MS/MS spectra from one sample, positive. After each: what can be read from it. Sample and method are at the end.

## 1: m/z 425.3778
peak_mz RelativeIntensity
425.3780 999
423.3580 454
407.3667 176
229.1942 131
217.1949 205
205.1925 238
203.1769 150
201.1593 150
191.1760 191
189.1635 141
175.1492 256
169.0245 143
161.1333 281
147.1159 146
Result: Composition C30H49O+; not identified further. Eluted at 9.9 min.

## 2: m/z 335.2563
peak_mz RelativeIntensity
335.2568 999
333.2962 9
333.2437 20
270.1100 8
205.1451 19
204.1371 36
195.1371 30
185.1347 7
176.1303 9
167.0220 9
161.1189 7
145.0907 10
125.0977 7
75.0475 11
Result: Tentative composition C19H36NaO3+. Another ion of the same compound would help confirm this. Eluted at 9.9 min.

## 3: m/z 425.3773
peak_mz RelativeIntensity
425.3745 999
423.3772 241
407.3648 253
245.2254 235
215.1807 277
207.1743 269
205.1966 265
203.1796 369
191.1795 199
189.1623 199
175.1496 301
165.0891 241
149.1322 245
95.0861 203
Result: Neutral losses: H2O to 407.3648. Ranked ion formulas (unconfirmed): C30H49O+ (score 0.87, explains 72%); C25H49N2O3+ (score 0.09, explains 67%). Assuming C30H49O+: fragments: 407.3648 C30H47+, 245.2254 C18H29+, 215.1807 C16H23+, 207.1743 C14H23O+, 205.1966 C15H25+, 203.1796 C15H23+, 191.1795 C14H23+, 175.1496 C13H19+, 149.1322 C11H17+, 95.0861 C7H11+. Eluted at 9.9 min.

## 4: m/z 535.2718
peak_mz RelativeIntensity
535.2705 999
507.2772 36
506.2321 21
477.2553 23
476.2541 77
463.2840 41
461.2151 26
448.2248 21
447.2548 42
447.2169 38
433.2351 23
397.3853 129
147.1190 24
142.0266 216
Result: Neutral losses: CO to 507.2772. Eluted at 9.9 min.

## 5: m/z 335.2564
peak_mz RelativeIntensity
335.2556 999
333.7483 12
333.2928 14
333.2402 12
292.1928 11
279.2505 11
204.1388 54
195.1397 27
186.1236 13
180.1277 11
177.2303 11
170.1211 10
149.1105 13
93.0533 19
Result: Tentative composition C19H36NaO3+. Another ion of the same compound would help confirm this. Eluted at 9.9 min.

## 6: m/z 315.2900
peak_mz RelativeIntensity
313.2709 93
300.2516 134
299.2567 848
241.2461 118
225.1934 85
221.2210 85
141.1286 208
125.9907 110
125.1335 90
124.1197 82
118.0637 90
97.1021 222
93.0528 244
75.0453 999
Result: Ion C19H39O3+, likely [M+H]+ of C19H38O3; structure open. Eluted at 9.9 min.
Peak assignments: 75.0453 = C3H7O2+ | 97.1021 = C7H13+ | 125.1335 = C9H17+ | 141.1286 = C9H17O+ | 299.2567 = C18H35O3+

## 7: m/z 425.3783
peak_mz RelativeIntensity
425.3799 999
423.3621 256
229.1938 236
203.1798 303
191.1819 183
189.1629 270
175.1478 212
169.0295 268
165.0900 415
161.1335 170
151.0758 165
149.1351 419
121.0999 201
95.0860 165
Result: Composition C30H49O+; not identified further. Eluted at 9.9 min.

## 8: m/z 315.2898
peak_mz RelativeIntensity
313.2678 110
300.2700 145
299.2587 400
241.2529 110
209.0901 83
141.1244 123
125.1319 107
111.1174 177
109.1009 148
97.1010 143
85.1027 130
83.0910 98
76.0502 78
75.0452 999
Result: Tentative composition C19H39O3+. Eluted at 10.0 min.
Peak assignments: 75.0452 = C3H7O2+ | 97.1010 = C7H13+ | 109.1009 = C8H13+ | 111.1174 = C8H15+ | 125.1319 = C9H17+ | 241.2529 = C16H33O+ | 299.2587 = C18H35O3+

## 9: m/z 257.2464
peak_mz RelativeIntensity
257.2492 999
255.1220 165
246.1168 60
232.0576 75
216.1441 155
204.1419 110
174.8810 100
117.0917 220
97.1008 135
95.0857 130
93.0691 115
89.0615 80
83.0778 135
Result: Composition C16H33O2+; not identified further. This scan alone may not settle the call. Eluted at 10.0 min.

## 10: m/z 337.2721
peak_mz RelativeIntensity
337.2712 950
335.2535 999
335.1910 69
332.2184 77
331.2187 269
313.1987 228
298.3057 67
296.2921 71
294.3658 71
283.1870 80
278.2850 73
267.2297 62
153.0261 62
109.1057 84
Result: Tentative composition C19H38NaO3+. Another ion of the same compound would help confirm this. Eluted at 10.0 min.

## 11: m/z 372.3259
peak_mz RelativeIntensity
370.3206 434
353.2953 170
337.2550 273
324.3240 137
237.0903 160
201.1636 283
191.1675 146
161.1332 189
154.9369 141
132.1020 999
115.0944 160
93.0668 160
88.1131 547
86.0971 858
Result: Neutral losses: CH4S to 324.3240. Small ions: 161.1332 C12H17+, 88.1131 C5H14N+, 86.0971 C5H12N+. Eluted at 10.0 min.

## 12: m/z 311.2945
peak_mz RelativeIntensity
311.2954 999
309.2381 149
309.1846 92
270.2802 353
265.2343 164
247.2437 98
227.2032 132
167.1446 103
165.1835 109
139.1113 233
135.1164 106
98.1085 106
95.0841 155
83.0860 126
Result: Tentative composition C20H39O2+. Eluted at 10.1 min.

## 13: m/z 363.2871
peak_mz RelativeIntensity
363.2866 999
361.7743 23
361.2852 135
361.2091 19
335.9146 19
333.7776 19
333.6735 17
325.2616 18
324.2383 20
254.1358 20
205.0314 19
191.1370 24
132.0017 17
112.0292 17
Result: Composition C21H40NaO3+; not identified further. Another ion of the same compound would help confirm this. Eluted at 10.1 min.

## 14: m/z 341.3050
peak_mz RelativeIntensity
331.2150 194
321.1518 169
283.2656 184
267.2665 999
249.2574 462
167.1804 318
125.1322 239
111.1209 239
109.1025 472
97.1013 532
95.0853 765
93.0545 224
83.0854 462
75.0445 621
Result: Ion C21H41O3+, likely [M+H]+ of C21H40O3; structure open. Eluted at 10.1 min.
Peak assignments: 75.0445 = C3H7O2+ | 83.0854 = C6H11+ | 93.0545 = C3H9O3+ | 95.0853 = C7H11+ | 97.1013 = C7H13+ | 109.1025 = C8H13+ | 125.1322 = C9H17+ | 167.1804 = C12H23+ | 249.2574 = C18H33+ | 283.2656 = C18H35O2+

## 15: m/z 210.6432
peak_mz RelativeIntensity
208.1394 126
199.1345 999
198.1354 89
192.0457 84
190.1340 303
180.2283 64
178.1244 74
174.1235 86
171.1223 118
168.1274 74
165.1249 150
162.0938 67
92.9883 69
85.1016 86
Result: Unknown. Eluted at 10.1 min.

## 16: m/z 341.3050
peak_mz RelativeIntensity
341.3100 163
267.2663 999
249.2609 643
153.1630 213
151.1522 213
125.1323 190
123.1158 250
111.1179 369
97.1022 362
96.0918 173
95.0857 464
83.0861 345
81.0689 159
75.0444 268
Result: Composition C21H41O3+; not identified further. Eluted at 10.2 min.
Peak assignments: 75.0444 = C3H7O2+ | 81.0689 = C6H9+ | 83.0861 = C6H11+ | 95.0857 = C7H11+ | 97.1022 = C7H13+ | 111.1179 = C8H15+ | 123.1158 = C9H15+ | 125.1323 = C9H17+ | 153.1630 = C11H21+

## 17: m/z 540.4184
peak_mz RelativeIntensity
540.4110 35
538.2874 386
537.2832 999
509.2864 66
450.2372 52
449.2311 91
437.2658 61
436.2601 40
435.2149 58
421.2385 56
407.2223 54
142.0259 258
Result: Tentative composition C31H59NO4P+. This scan alone may not settle the call. Some main peaks are unassigned, so the spectrum may be mixed. Eluted at 10.2 min.

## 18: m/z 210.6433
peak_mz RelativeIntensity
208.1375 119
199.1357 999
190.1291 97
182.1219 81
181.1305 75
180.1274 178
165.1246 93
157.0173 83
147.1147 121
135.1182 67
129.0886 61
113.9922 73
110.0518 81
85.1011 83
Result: Unassigned. Eluted at 10.2 min.

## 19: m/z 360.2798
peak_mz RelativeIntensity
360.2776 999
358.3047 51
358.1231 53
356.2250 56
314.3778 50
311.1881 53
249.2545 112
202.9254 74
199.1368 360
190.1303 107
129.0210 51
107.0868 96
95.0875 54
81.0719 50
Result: Small ions: 107.0868 C8H11+. Eluted at 10.2 min.

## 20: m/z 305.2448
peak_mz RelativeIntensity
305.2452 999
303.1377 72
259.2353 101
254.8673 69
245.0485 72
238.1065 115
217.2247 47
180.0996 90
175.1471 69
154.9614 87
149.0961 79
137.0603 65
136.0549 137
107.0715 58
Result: Composition C18H34NaO2+; not identified further. Another ion of the same compound would help confirm this. Eluted at 10.2 min.

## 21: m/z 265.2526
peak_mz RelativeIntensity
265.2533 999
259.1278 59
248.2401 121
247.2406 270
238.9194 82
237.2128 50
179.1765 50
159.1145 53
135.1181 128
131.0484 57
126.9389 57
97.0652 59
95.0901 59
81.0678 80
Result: Composition C18H33O+; not identified further. Eluted at 10.2 min.

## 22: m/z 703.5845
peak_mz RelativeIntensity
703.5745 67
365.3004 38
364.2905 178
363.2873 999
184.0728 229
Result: Ranked ion formulas (unconfirmed): C39H79N2O8+ (score 0.14, explains 100%). Eluted at 10.3 min.

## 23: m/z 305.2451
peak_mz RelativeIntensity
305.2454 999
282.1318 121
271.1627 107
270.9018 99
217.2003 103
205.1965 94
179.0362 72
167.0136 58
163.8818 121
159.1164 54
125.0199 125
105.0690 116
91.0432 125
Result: Composition C18H34NaO2+; not identified further. Another ion of the same compound would help confirm this. Eluted at 10.3 min.

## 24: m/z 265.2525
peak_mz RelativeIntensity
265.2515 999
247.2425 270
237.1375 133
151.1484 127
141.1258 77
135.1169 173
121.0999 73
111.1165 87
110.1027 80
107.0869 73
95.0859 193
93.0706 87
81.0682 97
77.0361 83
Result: Ion C18H33O+, likely [M+H]+ of C18H32O; structure open. Eluted at 10.3 min.
Peak assignments: 93.0706 = C7H9+ | 95.0859 = C7H11+ | 107.0869 = C8H11+ | 111.1165 = C8H15+ | 135.1169 = C10H15+ | 151.1484 = C11H19+ | 247.2425 = C18H31+ | 265.2515 = C18H33O+ precursor

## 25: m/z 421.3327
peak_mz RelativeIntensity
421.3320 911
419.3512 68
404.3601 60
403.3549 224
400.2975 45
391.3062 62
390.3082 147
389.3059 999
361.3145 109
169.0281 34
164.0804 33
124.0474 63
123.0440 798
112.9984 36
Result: Ion C26H45O4+, likely [M+H]+ of C26H44O4; structure open. This scan alone may not settle the call. Eluted at 10.3 min.
Peak assignments: 123.0440 = C7H7O2+ | 389.3059 = C25H41O3+ | 421.3320 = C26H45O4+ precursor

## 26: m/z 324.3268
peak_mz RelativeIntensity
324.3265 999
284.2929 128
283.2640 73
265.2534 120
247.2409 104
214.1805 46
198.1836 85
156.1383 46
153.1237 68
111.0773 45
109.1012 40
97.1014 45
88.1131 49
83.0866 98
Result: Tentative composition C21H42NO+. Eluted at 10.3 min.

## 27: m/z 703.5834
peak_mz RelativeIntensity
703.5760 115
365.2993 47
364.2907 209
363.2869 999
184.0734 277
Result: Ranked ion formulas (unconfirmed): C39H79N2O8+ (score 0.18, explains 89%). Eluted at 10.3 min.

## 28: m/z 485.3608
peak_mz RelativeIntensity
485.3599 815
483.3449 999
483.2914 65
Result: Ranked ion formulas (unconfirmed): C31H49O4+ (score 0.15, explains 38%). Eluted at 10.3 min.

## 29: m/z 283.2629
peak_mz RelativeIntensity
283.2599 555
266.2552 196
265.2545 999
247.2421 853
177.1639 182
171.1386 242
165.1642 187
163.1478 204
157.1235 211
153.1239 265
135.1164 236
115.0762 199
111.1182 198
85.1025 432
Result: Neutral losses: 2 H2O to 247.2421. Ranked ion formulas (unconfirmed): C18H35O2+ (score 0.95, explains 69%). Assuming C18H35O2+: fragments: 265.2545 C18H33O+, 247.2421 C18H31+, 171.1386 C10H19O2+, 165.1642 C12H21+, 157.1235 C9H17O2+, 135.1164 C10H15+, 115.0762 C6H11O2+, 111.1182 C8H15+, 85.1025 C6H13+. Eluted at 10.3 min.

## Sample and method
Species: Mus musculus
Instrument: maXis
Preparation in this study: Tissue and biofluid extracts analysed by LC-MS/MS on a Bruker maXis qTOF; dilution series and pooled mixes included as quality controls.
This injection: treatment: saline, Streptococcus; material: cecum
Data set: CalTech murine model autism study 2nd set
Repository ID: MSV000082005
